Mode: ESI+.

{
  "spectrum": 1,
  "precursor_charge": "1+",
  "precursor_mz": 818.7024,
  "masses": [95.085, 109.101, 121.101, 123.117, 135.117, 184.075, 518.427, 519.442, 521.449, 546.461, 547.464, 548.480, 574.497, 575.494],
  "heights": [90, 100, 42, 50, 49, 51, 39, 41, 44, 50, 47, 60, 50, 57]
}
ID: Low-mass fragments fit 123.117 C9H15+, 121.101 C9H13+, 109.101 C8H13+, 95.085 C7H11+. Formula: undetermined. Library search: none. It comes off at 1208 s. CE 30.

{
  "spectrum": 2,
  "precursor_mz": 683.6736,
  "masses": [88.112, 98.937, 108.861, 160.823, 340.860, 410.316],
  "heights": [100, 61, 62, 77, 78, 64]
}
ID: Reads as inorganic or metal-containing ion. The spectrum may be mixed. It comes off at 1211 s. CE 30.

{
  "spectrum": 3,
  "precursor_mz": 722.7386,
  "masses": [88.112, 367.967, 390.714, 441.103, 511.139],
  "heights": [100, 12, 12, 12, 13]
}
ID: Low-mass fragments fit 88.112 C5H14N+. Formula candidates: C47H96NO3+, score 0.27. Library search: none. It comes off at 1212 s. CE 30.

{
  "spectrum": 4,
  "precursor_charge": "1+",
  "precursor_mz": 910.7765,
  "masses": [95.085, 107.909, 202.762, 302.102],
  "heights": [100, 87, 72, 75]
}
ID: Composition C58H102NO6+; not identified further. Class: Glycerolipids. The selected precursor is its M+2 isotope peak. It comes off at 1215 s. CE 30.

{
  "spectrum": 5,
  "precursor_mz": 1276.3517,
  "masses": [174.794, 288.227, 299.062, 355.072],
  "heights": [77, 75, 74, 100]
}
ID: Reads as siloxane background ion. This scan alone may not settle the call. It comes off at 1217 s. CE 30.

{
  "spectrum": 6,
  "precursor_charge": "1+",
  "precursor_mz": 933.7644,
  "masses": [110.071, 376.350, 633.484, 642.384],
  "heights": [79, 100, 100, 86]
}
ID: Ion formula probably C59H101N2O6+. Another ion of the same compound would help confirm this. Some main peaks are unassigned, so the spectrum may be mixed. It comes off at 1218 s. CE 30.

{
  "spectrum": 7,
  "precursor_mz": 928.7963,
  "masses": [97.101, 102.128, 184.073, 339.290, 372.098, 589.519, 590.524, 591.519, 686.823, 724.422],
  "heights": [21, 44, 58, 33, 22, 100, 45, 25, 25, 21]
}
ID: Low-mass fragments fit 102.128 C6H16N+, 97.101 C7H13+. Formula: undetermined. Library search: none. It comes off at 1219 s. CE 30.

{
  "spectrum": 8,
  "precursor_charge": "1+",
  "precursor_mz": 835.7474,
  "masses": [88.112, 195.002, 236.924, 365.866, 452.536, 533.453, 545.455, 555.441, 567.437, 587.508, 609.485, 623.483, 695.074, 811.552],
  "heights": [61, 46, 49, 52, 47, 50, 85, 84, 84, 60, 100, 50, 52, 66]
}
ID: Ion formula probably C51H99N2O6+. Another ion of the same compound would help confirm this. The spectrum may be mixed. It comes off at 1222 s. CE 30.

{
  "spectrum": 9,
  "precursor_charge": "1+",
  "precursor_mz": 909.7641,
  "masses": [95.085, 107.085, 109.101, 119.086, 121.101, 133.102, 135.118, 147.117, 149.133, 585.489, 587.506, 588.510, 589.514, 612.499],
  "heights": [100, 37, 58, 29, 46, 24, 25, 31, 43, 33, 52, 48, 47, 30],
  "ion": ["C7H11+", "C8H11+", "C8H13+", "C9H11+", "C9H13+", "C10H13+", "", "C11H15+", "C11H17+", "", "C41H65NO+•", "C38H68O4+•", "C33H69N2O6+", "C39H66NO4+"]
}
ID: Ion formula probably C57H101N2O6+. Another ion of the same compound would help confirm this. It comes off at 1226 s. CE 30.

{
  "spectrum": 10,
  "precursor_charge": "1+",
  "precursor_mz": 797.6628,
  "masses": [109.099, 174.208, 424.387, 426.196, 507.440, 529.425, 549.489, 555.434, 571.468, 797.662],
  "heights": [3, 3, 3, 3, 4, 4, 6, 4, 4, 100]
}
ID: Ion formula probably C49H90NaO6+. It comes off at 1226 s. CE 30.

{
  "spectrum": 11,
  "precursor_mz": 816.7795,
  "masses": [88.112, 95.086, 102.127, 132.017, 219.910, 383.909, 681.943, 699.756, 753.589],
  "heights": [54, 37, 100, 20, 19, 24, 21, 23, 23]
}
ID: Low-mass fragments fit 102.127 C6H16N+, 95.086 C7H11+, 88.112 C5H14N+. Formula: undetermined. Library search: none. It comes off at 1233 s. CE 30.

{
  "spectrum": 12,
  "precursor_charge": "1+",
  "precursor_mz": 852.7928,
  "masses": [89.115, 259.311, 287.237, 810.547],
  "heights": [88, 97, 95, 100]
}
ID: Ion formula probably C53H104NO6+. The selected precursor is its M+2 isotope peak. It comes off at 1234 s. CE 30.

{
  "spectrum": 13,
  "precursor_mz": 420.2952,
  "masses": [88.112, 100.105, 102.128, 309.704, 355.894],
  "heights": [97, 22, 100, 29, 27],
  "ion": ["C5H14N+", "", "C6H16N+", "", ""]
}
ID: Ion formula probably C21H42NO7+. Another ion of the same compound would help confirm this. It comes off at 1237 s. CE 30.

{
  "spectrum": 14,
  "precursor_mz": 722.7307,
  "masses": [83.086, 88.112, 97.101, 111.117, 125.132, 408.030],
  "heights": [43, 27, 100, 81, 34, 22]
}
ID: Low-mass fragments fit 125.132 C9H17+, 111.117 C8H15+, 97.101 C7H13+, 83.086 C6H11+. Formula: undetermined. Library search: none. The spectrum may be mixed. It comes off at 1248 s. CE 30.

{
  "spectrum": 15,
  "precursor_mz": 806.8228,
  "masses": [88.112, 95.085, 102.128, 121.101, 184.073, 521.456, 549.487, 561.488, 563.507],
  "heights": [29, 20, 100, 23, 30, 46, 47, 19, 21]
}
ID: Low-mass fragments fit 121.101 C9H13+, 102.128 C6H16N+, 95.085 C7H11+, 88.112 C5H14N+. Formula: undetermined. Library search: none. The spectrum may be mixed. It comes off at 1248 s. CE 30.

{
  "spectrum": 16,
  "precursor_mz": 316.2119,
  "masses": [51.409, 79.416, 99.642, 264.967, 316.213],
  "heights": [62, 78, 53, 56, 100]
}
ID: Ion formula probably C16H30NO5+. This scan alone may not settle the call. Some main peaks are unassigned, so the spectrum may be mixed. It comes off at 1256 s. CE 30.

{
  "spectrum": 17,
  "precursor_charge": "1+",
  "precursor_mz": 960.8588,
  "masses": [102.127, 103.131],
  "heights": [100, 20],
  "ion": ["C6H16N+", ""]
}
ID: Ion formula probably C60H114NO7+. Another ion of the same compound would help confirm this. The spectrum may be mixed. It comes off at 1261 s. CE 30.

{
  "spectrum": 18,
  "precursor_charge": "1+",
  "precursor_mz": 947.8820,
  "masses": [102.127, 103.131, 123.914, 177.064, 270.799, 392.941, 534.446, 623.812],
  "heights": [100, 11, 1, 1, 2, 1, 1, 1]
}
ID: Ion formula probably C60H116NO6+. The selected precursor is its M+1 isotope peak. It comes off at 1262 s. CE 30.

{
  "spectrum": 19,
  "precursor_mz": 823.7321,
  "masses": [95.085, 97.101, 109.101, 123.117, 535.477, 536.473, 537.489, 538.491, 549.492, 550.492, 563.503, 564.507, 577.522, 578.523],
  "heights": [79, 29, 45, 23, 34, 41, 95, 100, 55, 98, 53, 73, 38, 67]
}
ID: Low-mass fragments fit 109.101 C8H13+, 97.101 C7H13+, 95.085 C7H11+. Formula: undetermined. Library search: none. It comes off at 1263 s. CE 30.

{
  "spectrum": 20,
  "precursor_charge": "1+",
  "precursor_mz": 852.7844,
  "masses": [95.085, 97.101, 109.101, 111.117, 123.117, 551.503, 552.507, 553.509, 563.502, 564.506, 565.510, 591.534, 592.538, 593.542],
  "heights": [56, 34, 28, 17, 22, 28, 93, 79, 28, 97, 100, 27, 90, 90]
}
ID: Low-mass fragments fit 123.117 C9H15+, 111.117 C8H15+, 109.101 C8H13+, 97.101 C7H13+, 95.085 C7H11+. Formula: undetermined. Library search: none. It comes off at 1264 s. CE 30.

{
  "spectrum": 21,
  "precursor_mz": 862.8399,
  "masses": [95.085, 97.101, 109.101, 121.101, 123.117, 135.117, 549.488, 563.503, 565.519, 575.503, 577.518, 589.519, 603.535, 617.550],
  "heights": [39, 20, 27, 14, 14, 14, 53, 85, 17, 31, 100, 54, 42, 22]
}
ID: Low-mass fragments fit 135.117 C10H15+, 123.117 C9H15+, 121.101 C9H13+, 109.101 C8H13+, 97.101 C7H13+, 95.085 C7H11+. Formula: undetermined. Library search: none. It comes off at 1264 s. CE 30.

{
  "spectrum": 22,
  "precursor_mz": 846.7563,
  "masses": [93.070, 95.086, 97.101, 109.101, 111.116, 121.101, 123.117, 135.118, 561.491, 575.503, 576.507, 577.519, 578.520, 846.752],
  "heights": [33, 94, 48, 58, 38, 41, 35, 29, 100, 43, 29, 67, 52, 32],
  "ion": ["C7H9+", "C7H11+", "C7H13+", "C8H13+", "C8H15+", "C9H13+", "C9H15+", "", "", "C37H67O4+", "", "C37H69O4+", "", "C53H100NO6+ precursor"]
}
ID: Composition C53H100NO6+; not identified further. This scan alone may not settle the call. It comes off at 1266 s. CE 30.

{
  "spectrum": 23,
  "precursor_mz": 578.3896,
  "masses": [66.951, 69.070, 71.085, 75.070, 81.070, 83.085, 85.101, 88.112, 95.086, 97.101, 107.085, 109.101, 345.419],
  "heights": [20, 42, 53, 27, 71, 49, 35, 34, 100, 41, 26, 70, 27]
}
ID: Formula candidates: C29H56NO10+, score 0.61. If C29H56NO10+: fragments: 109.101 C8H13+, 107.085 C8H11+, 97.101 C7H13+, 95.086 C7H11+, 85.101 C6H13+, 83.085 C6H11+, 81.070 C6H9+, 71.085 C5H11+, 69.070 C5H9+. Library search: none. It comes off at 1268 s. CE 30.

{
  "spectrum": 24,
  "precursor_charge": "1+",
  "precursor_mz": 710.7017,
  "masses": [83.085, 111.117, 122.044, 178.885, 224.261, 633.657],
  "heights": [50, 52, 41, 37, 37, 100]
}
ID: Ion formula probably C45H92NO4+. It comes off at 1269 s. CE 30.

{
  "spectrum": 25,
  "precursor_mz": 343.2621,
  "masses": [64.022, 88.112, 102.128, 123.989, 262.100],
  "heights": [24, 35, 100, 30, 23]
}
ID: Low-mass fragments fit 102.128 C6H16N+, 88.112 C5H14N+. Formula: undetermined. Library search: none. It comes off at 1275 s. CE 30.

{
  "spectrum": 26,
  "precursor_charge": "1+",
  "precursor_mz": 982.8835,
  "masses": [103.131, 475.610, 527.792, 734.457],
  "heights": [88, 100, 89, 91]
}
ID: Ion formula probably C63H116NO6+. This scan alone may not settle the call. Some main peaks are unassigned, so the spectrum may be mixed. It comes off at 1278 s. CE 30.

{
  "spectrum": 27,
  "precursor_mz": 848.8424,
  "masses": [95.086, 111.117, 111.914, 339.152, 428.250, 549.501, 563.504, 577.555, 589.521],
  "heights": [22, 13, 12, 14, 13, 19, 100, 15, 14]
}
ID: Low-mass fragments fit 111.117 C8H15+, 95.086 C7H11+. Formula: undetermined. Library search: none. The spectrum may be mixed. It comes off at 1286 s. CE 30.

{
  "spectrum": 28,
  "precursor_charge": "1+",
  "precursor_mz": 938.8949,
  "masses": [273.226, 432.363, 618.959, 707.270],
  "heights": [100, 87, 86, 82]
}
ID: Ion formula probably C59H118NO6+. The selected precursor is its M+2 isotope peak. It comes off at 1304 s. CE 30.

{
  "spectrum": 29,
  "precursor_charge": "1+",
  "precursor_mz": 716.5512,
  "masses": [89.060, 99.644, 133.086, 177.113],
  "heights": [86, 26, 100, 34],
  "ion": ["C4H9O2+", "", "C6H13O3+", ""]
}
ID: Tentatively CCCCCCCCCCCCCCOCCOCCOCCOCCOCCOCCOCCOCCOCCOCCOCCO or a related isomer (C36H74O12, [M+NH4]+). Class: Organooxygen compounds. It comes off at 1307 s. CE 30.
Structure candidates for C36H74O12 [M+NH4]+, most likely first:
  CCCCCCCCCCCCCCOCCOCCOCCOCCOCCOCCOCCOCCOCCOCCOCCO 53%
  none of these 47%

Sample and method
Organism: Caenorhabditis elegans
Acquired on: Thermo Orbitrap ID-X Tribrid
Study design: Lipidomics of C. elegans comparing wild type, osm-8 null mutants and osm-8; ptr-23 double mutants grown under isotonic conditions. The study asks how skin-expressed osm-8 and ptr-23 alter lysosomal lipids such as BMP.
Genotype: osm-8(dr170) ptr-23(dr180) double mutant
Method: positive mode lipidomics, C18
Medium: NGM plates with OP50, 51 mM NaCl
Material: whole worms (day 1 adults)
Time: day 1 adult
Dataset: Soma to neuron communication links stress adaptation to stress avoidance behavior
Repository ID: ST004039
